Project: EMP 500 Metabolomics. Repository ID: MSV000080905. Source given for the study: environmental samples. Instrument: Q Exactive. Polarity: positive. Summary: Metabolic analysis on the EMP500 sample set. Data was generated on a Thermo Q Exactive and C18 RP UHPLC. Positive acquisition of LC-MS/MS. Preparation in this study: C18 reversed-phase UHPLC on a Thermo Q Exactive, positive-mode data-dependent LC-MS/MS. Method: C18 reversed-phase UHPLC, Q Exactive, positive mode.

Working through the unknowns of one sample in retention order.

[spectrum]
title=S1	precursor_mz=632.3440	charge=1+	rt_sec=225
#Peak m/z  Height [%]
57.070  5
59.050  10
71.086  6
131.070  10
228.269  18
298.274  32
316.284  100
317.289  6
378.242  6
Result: By mass alone: 71.086 C5H11+, 59.050 C3H7O+, 57.070 C4H9+. Formula candidates: C29H55NNaO10S+, score 0.17. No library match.

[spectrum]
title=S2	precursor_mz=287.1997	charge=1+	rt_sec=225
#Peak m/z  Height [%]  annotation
57.070  6  C4H9+
69.034  27  C4H5O+
69.070  5  C5H9+
79.054  4  C6H7+
81.070  7  C6H9+
86.060  6
88.076  6
93.070  4  C7H9+
95.085  8  C7H11+
97.065  21  C6H9O+
100.076  13
105.070  6  C8H9+
106.086  5
107.085  9  C8H11+
109.101  5  C8H13+
121.101  10  C9H13+
123.081  6  C8H11O+
129.070  7  C10H9+
131.086  4  C10H11+
133.101  5  C10H13+
143.086  28  C11H11+
145.101  7  C11H13+
147.117  5  C11H15+
157.101  4  C12H13+
159.117  6  C12H15+
185.133  85  C14H17+
186.135  5
201.054  4
203.143  57  C14H19O+
227.142  6  C16H19O+
240.909  5
251.179  4  C19H23+
268.263  54
269.190  8  C19H25O+
269.267  25
287.200  100  C19H27O2+ precursor
Result: Ion formula probably C19H27O2+. (p = 0.86)

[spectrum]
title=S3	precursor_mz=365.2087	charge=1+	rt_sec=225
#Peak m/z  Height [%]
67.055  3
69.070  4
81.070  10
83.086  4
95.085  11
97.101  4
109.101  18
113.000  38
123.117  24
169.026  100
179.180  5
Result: Formula candidates: C17H34O6P+, score 0.68; C22H30NaO3+, score 0.22. The first would be C17H33O6P as [M+H]+. Under C17H34O6P+: fragments: 179.180 C13H23+, 169.026 C4H10O5P+, 123.117 C9H15+, 113.000 CH6O4P+, 109.101 C8H13+, 95.085 C7H11+, 83.086 C6H11+, 81.070 C6H9+. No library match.

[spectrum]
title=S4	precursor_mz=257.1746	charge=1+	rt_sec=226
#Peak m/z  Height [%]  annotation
55.055  6  C4H7+
57.070  34  C4H9+
67.055  8  C5H7+
69.070  17  C5H9+
71.086  7  C5H11+
81.070  18  C6H9+
83.086  16  C6H11+
88.076  4
89.060  36
95.085  29  C7H11+
97.101  13  C7H13+
99.080  15  C6H11O+
100.112  4
109.101  14  C8H13+
121.101  5  C9H13+
123.080  25  C8H11O+
123.117  8  C9H15+
127.991  4
131.049  5  C9H7O+
133.065  7  C9H9O+
133.086  15
133.101  6  C10H13+
135.116  4
139.112  4
141.091  27  C8H13O2+
151.148  4  C11H19+
169.086  6  C9H13O3+
174.013  4
179.143  4  C12H19O+
180.174  3
197.153  22  C12H21O2+
223.169  7
225.074  5
239.149  15
240.096  100
241.100  16
Result: Ion formula probably C14H25O4+. (p = 0.79)

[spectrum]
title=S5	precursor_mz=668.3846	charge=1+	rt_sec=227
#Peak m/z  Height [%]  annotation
84.044  31  C4H6NO+
96.044  40  C5H6NO+
98.060  4
99.044  3
109.028  3
126.055  82  C6H8NO2+
144.066  100  C6H10NO3+
322.274  11  C20H36NO2+
334.274  22  C21H36NO2+
382.295  23  C22H40NO4+
400.306  23  C22H42NO5+
Result: Ion formula probably C31H58NO14+. (p = 0.51)

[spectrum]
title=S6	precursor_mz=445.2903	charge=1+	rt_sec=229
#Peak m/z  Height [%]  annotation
70.065  100  C4H8N+
72.081  3
88.039  8  C3H6NO2+
88.076  7  C4H10NO+
95.086  6  C7H11+
105.034  3
107.085  7  C8H11+
114.055  6  C5H8NO2+
119.086  57  C9H11+
133.065  6  C9H9O+
135.080  22  C9H11O+
145.061  31  C5H9N2O3+
352.285  7  C21H38NO3+
370.295  29  C21H40NO4+
416.205  14
445.296  6  C22H41N2O7+ precursor
Result: Ion formula probably C22H41N2O7+. (p = 0.65)

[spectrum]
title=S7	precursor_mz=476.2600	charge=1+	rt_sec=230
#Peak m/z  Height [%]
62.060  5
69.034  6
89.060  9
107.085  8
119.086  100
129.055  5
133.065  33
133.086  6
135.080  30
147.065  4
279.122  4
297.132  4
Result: By mass alone: 119.086 C9H11+, 107.085 C8H11+, 89.060 C4H9O2+, 69.034 C4H5O+, 62.060 C2H8NO+. Formula candidates: C21H38N3O9+, score 0.17. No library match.

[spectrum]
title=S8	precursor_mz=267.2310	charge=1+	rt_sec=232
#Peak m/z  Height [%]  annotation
55.055  7  C4H7+
56.965  10
57.034  6  C3H5O+
67.055  18  C5H7+
69.070  8  C5H9+
71.049  8  C4H7O+
79.054  6  C6H7+
81.070  31  C6H9+
83.086  10  C6H11+
93.070  11  C7H9+
95.085  41  C7H11+
97.101  7  C7H13+
98.975  8
107.085  40  C8H11+
109.101  25  C8H13+
119.086  13  C9H11+
121.101  13  C9H13+
123.117  10  C9H15+
125.096  21  C8H13O+
135.080  77  C9H11O+
135.117  17  C10H15+
149.132  14  C11H17+
156.044  10
158.997  9
160.046  17
169.052  100
173.012  8
178.057  38
203.023  7
214.075  5
227.083  28
236.088  35
245.093  11
251.059  6
251.200  15  C16H27O2+
267.231  10  C17H31O2+ precursor
Result: Ion formula probably C17H31O2+. A better scan would help confirm this. (p = 0.81)

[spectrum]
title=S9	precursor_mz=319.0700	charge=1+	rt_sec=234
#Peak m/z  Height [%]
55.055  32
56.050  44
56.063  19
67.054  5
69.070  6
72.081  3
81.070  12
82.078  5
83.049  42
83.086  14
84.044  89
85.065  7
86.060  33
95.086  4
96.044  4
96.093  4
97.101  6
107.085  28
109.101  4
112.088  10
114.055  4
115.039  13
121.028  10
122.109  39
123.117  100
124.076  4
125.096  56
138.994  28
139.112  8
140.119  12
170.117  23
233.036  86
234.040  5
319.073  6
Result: By mass alone: 115.039 C5H7O3+, 107.085 C8H11+, 97.101 C7H13+, 86.060 C4H8NO+, 84.044 C4H6NO+, 83.086 C6H11+, 83.049 C5H7O+, 81.070 C6H9+, 69.070 C5H9+, 56.050 C3H6N+, 55.055 C4H7+. Formula candidates: C10H15N4O6S+, score 0.14. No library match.

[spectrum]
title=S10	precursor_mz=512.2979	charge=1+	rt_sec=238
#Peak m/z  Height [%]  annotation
55.055  9  C4H7+
56.050  4
57.070  5  C4H9+
67.055  15  C5H7+
69.070  17  C5H9+
81.070  27  C6H9+
83.086  19  C6H11+
88.039  19  C3H6NO2+
95.085  34  C7H11+
97.101  15  C7H13+
98.984  11  H4O4P+
100.039  7  C4H6NO2+
106.050  29  C3H8NO3+
109.101  18  C8H13+
111.117  3
118.050  18  C4H8NO3+
123.117  9  C9H15+
140.995  3
155.010  4
168.005  4  C3H7NO5P+
252.268  61  C17H34N+
253.272  4
322.274  37  C20H36NO2+
340.285  100  C20H38NO3+
341.288  8
358.295  26  C20H40NO4+
447.347  3
Result: Likely formula C23H46NO9P ([M+H]+, ion C23H47NO9P+). (p = 0.86)

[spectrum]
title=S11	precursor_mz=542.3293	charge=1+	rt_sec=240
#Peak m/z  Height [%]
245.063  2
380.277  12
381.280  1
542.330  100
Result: Ion formula probably C28H48NO9+. This ion alone may not settle the call. (p = 0.51)

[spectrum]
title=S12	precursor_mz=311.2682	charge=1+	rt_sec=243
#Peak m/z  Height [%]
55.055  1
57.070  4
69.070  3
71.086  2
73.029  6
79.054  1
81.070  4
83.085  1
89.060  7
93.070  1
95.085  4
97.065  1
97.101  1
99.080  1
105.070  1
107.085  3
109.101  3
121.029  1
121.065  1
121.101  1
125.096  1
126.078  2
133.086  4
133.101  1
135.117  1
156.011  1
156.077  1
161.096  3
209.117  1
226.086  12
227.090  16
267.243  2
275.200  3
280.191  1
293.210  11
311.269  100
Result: By mass alone: 135.117 C10H15+, 121.101 C9H13+, 109.101 C8H13+, 107.085 C8H11+, 105.070 C8H9+, 97.101 C7H13+, 95.085 C7H11+, 93.070 C7H9+, 89.060 C4H9O2+, 83.085 C6H11+, 81.070 C6H9+, 79.054 C6H7+, 73.029 C3H5O2+, 71.086 C5H11+, 69.070 C5H9+, 57.070 C4H9+, 55.055 C4H7+. No formula scored well. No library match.

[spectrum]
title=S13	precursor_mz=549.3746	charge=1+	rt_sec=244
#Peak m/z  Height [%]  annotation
53.938  4
59.050  8  C3H7O+
84.044  28  C4H6NO+
85.936  5
89.055  5
89.060  11  C4H9O2+
95.086  6  C7H11+
126.055  100  C6H8NO2+
133.085  8  C6H13O3+
138.055  92  C7H8NO2+
139.059  6
144.066  8  C6H10NO3+
152.113  5
158.020  5
168.066  24  C8H10NO3+
186.076  33  C8H12NO4+
187.078  6
204.087  67  C8H14NO5+
214.903  6
276.073  6  C10H14NO8+
328.285  8  C19H38NO3+
355.132  6
462.502  7
504.966  6
Result: Ion formula probably C27H53N2O9+. (p = 0.51)

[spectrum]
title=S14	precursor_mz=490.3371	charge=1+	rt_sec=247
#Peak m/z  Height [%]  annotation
57.070  3
69.070  7  C5H9+
83.086  8  C6H11+
97.101  6  C7H13+
106.050  10  C3H8NO3+
118.050  14  C4H8NO3+
240.268  27  C16H34N+
252.268  4
310.275  4
328.284  100  C19H38NO3+
329.288  10
340.285  7  C20H38NO3+
358.297  5  C20H40NO4+
Result: Ion formula probably C25H48NO8+. (p = 0.63)

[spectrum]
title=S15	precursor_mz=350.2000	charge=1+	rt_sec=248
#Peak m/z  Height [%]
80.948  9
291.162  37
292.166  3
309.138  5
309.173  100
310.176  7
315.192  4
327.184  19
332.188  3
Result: Formula candidates: C16H32NO5S+, score 0.14. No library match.

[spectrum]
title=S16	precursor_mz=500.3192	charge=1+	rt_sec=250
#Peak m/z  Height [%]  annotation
245.063  2  C8H14NaO7+
338.266  11  C18H37NNaO3+
339.271  1
500.319  100  C24H47NNaO8+ precursor
Result: Probably HexCer 18:0;O2, C24H47NO8, as [M+Na]+. (p = 0.72)
